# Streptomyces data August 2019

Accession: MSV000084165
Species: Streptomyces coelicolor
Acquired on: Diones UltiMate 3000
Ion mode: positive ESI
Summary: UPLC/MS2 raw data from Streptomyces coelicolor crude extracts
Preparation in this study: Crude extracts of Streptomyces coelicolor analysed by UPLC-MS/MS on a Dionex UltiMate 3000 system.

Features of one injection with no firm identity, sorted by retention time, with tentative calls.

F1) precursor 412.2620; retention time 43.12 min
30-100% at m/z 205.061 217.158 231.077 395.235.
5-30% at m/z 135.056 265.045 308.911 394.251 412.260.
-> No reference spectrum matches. No formula scored well. Losses from the precursor: H2O to 394.251. Low-mass fragments fit 135.056 C7H7N2O+.

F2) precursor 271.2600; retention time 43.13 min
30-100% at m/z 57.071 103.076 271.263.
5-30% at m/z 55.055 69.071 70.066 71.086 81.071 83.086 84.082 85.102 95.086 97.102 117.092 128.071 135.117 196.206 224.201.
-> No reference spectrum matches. No formula scored well. Low-mass fragments fit 71.086 C5H11+, 69.071 C5H9+.

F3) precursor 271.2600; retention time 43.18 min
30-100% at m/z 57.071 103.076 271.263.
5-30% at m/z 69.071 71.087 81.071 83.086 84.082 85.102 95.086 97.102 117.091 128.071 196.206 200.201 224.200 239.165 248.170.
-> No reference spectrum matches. No formula scored well. Low-mass fragments fit 69.071 C5H9+.

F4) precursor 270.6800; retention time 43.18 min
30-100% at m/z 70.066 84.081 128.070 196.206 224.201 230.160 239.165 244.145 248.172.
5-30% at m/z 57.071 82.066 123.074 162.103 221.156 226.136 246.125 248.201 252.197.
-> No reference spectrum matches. No formula scored well.

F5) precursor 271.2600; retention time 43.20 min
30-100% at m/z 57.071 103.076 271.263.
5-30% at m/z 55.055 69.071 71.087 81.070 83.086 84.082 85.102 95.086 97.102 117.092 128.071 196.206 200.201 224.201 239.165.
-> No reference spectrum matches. No formula scored well.

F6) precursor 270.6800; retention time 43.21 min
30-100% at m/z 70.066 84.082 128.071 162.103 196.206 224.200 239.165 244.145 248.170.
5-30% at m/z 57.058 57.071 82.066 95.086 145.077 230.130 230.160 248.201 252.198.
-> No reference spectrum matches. No formula scored well.

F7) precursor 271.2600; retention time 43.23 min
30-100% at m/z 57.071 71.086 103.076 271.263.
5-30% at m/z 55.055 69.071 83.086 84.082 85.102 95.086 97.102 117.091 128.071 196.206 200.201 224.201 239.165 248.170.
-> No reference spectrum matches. No formula scored well. Low-mass fragments fit 71.086 C5H11+.

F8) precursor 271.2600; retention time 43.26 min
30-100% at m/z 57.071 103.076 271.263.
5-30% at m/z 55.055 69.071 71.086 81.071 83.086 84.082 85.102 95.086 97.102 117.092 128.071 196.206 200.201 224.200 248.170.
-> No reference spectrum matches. No formula scored well. Low-mass fragments fit 71.086 C5H11+, 69.071 C5H9+.

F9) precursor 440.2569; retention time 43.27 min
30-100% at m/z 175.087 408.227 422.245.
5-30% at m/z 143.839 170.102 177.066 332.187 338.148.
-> Ion formula C25H34N3O4+; adduct and structure open. A better scan would help confirm this.
Annotated peaks: 175.087 = C10H11N2O+; 332.187 = C19H26NO4+

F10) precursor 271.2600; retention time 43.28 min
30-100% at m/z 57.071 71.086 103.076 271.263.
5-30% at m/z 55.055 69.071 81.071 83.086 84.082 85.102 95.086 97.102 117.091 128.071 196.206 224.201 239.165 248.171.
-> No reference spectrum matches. No formula scored well. Low-mass fragments fit 71.086 C5H11+, 69.071 C5H9+.

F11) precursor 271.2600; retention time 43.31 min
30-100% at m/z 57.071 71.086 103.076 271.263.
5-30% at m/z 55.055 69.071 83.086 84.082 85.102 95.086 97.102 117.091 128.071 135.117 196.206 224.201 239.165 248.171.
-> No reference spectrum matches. No formula scored well. Low-mass fragments fit 71.086 C5H11+.

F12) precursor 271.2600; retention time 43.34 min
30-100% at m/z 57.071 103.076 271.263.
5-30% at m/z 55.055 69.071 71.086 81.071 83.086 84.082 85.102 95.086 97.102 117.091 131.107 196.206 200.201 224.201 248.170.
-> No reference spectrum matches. No formula scored well. Low-mass fragments fit 71.086 C5H11+.

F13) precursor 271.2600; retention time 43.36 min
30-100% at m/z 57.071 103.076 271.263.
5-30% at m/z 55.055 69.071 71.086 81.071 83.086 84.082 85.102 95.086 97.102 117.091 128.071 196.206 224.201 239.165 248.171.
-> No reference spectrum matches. No formula scored well. Low-mass fragments fit 71.086 C5H11+.

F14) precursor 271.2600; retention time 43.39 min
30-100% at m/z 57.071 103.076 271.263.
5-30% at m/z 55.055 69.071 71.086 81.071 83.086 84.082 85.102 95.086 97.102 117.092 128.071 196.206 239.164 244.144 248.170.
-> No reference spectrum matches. No formula scored well. Low-mass fragments fit 71.086 C5H11+.

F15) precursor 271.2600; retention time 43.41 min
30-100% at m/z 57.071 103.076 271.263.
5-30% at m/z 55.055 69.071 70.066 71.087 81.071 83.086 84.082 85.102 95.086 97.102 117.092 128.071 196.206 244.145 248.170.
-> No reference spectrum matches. No formula scored well. Low-mass fragments fit 70.066 C4H8N+, 69.071 C5H9+.

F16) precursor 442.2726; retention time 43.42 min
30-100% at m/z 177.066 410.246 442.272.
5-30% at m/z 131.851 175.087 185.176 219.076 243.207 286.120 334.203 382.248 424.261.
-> Tentative composition C25H36N3O4+. A better scan would help confirm this.
Annotated peaks: 175.087 = C10H11N2O+; 177.066 = C9H9N2O2+; 286.120 = C15H16N3O3+; 334.203 = C19H28NO4+; 410.246 = C24H32N3O3+ (loss of CH4O); 424.261 = C25H34N3O3+ (loss of H2O); 442.272 = C25H36N3O4+ (precursor)

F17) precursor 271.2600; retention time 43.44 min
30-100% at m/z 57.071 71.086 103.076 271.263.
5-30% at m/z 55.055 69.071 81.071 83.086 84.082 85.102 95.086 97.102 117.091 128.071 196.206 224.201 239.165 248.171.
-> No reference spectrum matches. No formula scored well. Low-mass fragments fit 71.086 C5H11+.

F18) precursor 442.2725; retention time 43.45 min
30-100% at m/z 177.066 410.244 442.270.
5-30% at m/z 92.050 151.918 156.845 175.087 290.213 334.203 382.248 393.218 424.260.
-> Tentative composition C25H36N3O4+. A better scan would help confirm this.

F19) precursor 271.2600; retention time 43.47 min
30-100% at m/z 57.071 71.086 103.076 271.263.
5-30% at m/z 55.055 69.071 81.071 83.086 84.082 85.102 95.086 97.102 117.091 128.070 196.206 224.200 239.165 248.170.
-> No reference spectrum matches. No formula scored well. Low-mass fragments fit 71.086 C5H11+, 69.071 C5H9+.

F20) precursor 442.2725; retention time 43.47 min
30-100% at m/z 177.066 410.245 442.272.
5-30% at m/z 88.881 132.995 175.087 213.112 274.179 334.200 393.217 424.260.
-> Tentative composition C25H36N3O4+. A better scan would help confirm this.
Annotated peaks: 175.087 = C10H11N2O+; 177.066 = C9H9N2O2+; 213.112 = C9H15N3O3+•; 410.245 = C24H32N3O3+ (loss of CH4O); 442.272 = C25H36N3O4+ (precursor)

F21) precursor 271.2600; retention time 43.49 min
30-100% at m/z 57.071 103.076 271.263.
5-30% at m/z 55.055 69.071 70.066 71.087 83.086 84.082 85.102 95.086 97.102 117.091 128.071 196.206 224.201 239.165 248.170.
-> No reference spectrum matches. No formula scored well. Low-mass fragments fit 70.066 C4H8N+.

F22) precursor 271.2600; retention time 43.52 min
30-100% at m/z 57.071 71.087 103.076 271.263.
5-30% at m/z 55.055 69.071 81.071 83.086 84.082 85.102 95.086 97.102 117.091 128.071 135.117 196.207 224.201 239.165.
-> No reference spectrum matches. No formula scored well. Low-mass fragments fit 69.071 C5H9+.

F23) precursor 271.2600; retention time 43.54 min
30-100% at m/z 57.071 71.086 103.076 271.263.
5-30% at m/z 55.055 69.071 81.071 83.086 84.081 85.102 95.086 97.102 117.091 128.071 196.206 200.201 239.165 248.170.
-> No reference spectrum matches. No formula scored well. Low-mass fragments fit 71.086 C5H11+.

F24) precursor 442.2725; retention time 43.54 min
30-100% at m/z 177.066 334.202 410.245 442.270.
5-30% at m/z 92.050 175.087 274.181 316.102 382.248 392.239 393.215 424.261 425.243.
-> Tentative composition C25H36N3O4+. A better scan would help confirm this.
Annotated peaks: 92.050 = C6H6N+; 177.066 = C9H9N2O2+; 410.245 = C24H32N3O3+ (loss of CH4O); 424.261 = C25H34N3O3+ (loss of H2O); 442.270 = C25H36N3O4+ (precursor)

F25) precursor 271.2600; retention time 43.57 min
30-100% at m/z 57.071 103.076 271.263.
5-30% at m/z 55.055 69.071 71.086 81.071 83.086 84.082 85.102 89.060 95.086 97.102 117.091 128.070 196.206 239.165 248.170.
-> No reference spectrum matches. No formula scored well. Low-mass fragments fit 71.086 C5H11+.
